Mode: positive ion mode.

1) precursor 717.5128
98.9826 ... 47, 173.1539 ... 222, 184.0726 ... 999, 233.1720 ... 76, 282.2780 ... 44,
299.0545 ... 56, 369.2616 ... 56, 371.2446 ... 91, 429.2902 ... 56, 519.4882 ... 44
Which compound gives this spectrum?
Tentatively the lipid PC 30:3 (C38H70NO8P, [M+NH4]+). (p = 0.51). Retention time: 586 s.
Peaks:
m/z 98.9826 H4O4P+
m/z 173.1539 C10H21O2+
m/z 184.0726 C5H15NO4P+
m/z 233.1720 C12H25O4+
m/z 282.2780 C18H36NO+

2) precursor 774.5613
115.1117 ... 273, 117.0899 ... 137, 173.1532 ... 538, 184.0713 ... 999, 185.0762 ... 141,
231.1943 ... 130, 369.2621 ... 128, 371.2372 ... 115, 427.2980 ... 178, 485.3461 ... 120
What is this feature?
Probably PC 34:2;O, C42H80NO9P, as [M+H]+. (p = 0.76). Retention time: 610 s.
Peaks:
m/z 115.1117 C7H15O+
m/z 117.0899 C6H13O2+
m/z 173.1532 C10H21O2+
m/z 184.0713 C5H15NO4P+
m/z 231.1943 C13H27O3+
m/z 369.2621 C21H37O5+
m/z 371.2372 C27H31O+
m/z 427.2980 C24H44O4P+

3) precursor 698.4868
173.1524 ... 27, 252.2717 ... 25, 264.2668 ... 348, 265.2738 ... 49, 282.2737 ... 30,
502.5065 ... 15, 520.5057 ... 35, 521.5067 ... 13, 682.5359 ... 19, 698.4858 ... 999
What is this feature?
Tentative formulas, best first: C35H74NO8P2+ 0.08. Retention time: 583 s.

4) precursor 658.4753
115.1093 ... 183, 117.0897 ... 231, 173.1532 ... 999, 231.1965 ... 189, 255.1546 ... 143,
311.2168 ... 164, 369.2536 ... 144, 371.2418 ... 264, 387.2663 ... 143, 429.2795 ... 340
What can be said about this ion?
Unknown. Retention time: 573 s.

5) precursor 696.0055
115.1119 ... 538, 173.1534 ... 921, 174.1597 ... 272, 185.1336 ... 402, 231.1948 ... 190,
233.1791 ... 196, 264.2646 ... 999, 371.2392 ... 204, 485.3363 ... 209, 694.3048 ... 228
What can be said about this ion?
Fragments with one fitting formula: 173.1534 C10H21O2+, 115.1119 C7H15O+. Retention time: 583 s.

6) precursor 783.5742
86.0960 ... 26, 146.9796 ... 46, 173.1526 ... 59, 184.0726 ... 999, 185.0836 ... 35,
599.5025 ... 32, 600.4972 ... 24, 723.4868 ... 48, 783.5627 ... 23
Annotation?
Tentative composition C42H82NNaO8P+. What was isolated is the M+1 isotope of that ion. (p = 0.53). Retention time: 612 s.

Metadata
Organism: Homo sapiens
Mass spectrometer: maXis
Material: plasma
Project: S aureus infection biomarkers
Keywords: GNPS, Metabolomics, plasma, human
